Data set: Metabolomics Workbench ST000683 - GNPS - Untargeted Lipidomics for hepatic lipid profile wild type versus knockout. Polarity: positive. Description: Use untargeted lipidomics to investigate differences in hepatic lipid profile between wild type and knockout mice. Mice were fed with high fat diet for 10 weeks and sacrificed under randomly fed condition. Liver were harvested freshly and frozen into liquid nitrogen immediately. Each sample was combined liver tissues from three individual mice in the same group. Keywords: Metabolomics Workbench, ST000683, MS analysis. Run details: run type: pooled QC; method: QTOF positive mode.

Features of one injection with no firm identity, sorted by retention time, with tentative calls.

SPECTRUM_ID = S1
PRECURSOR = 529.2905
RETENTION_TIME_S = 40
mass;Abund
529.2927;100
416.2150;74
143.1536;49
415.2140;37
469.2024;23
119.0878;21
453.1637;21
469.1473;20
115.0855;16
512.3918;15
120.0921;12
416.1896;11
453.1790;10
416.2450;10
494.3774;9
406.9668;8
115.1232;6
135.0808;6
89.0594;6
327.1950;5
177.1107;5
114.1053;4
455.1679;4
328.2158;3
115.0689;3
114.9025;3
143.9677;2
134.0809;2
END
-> Low-mass fragments fit 143.1536 C8H19N2+, 135.0808 C9H11O+, 115.1232 C6H15N2+, 89.0594 C4H9O2+. No formula scored well. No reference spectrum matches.

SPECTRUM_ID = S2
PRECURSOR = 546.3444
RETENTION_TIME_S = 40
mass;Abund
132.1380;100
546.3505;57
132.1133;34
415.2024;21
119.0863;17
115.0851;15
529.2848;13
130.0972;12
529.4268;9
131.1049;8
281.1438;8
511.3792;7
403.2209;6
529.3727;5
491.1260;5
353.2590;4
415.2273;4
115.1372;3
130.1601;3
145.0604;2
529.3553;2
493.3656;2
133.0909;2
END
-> Low-mass fragments fit 132.1380 C7H18NO+, 132.1133 C5H14N3O+, 130.0972 C5H12N3O+, 119.0863 C9H11+. No formula scored well. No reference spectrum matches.

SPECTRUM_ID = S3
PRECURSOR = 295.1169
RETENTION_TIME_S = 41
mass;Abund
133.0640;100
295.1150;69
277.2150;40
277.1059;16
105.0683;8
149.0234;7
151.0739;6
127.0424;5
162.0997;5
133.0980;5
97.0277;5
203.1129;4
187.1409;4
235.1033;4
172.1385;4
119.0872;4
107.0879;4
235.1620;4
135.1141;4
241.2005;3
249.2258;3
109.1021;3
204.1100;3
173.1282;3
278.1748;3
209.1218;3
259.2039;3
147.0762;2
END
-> Neutral losses: H2O to 277.1059, C6H10O5 to 133.0640. No formula scored well. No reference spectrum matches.
